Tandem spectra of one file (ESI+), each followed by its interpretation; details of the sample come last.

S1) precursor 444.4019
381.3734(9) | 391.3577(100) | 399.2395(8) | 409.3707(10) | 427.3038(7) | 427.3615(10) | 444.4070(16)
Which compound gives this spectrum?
Formula candidates: C26H54NO4+ 0.31. It comes off at 137 s.

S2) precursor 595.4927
185.1160(4) | 279.2294(7) | 315.2549(5) (C18H35O4+) | 316.2058(8) | 391.3550(17) | 405.3722(14) (C27H49O2+) | 435.3456(17) (C27H47O4+) | 477.3950(6) (C30H53O4+) | 535.3071(5) | 541.4724(5) | 559.4720(49) (C36H63O4+ (2 H2O lost)) | 560.4761(28) | 577.4830(100) (C36H65O5+ (H2O lost)) | 578.4841(18) | 595.4850(87)
What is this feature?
C36H67O6+; most likely C36H66O6 as [M+H]+. No structure assigned. It comes off at 138 s.

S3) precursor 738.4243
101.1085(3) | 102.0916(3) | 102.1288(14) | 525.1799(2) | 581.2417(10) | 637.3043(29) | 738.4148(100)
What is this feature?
Small ions: 102.1288 C6H16N+, 101.1085 C5H13N2+. It comes off at 153 s.

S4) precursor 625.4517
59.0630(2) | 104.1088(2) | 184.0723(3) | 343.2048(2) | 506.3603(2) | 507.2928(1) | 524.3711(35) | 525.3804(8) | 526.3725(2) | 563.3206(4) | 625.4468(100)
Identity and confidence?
Formula candidates: C32H65O11+ 0.16. It comes off at 147 s.

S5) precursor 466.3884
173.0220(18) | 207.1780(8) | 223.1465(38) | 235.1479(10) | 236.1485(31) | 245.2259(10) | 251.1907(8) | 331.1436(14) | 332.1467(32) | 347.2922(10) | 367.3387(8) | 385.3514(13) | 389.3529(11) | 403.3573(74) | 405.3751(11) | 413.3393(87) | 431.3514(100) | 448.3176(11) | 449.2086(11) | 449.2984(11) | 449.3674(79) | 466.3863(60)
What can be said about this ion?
Losses from the precursor: H2O + NH3 to 431.3514. It comes off at 137 s.

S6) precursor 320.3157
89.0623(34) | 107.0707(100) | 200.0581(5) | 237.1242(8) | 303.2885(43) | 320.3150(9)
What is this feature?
Losses from the precursor: NH3 to 303.2885. Small ions: 107.0707 C4H11O3+. It comes off at 165 s.

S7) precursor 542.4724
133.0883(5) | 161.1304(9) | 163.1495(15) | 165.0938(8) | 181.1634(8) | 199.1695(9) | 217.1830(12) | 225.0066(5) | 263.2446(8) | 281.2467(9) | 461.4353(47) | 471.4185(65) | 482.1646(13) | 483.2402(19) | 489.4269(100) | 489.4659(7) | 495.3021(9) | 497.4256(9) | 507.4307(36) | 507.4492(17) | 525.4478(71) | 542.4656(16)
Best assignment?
Losses from the precursor: NH3 to 525.4478. Small ions: 163.1495 C12H19+. It comes off at 157 s.

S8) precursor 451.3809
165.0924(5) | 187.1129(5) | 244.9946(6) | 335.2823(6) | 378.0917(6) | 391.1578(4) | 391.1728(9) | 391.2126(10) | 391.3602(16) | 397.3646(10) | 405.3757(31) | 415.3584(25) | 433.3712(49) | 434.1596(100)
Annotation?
Losses from the precursor: H2O to 433.3712, 2 H2O to 415.3584, CH2O2 to 405.3757, C2H4O2 to 391.3602. It comes off at 143 s.

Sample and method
Study design: Mice fed a 5% ethanol diet for 10 days were injected with adenovirus expressing shRNA against Bmal1 or a control shRNA (Lacz) to test how Bmal1 knockdown affects liver metabolism. Liver tissue from each group was pooled. Pooled plasma, lipid standards and pooled experiment samples served as QC and standards.
Sample: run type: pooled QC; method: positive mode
Data set: Metabolomics Workbench ST000674 - GNPS - Bmal1-ethanol based diet and liver injury
MassIVE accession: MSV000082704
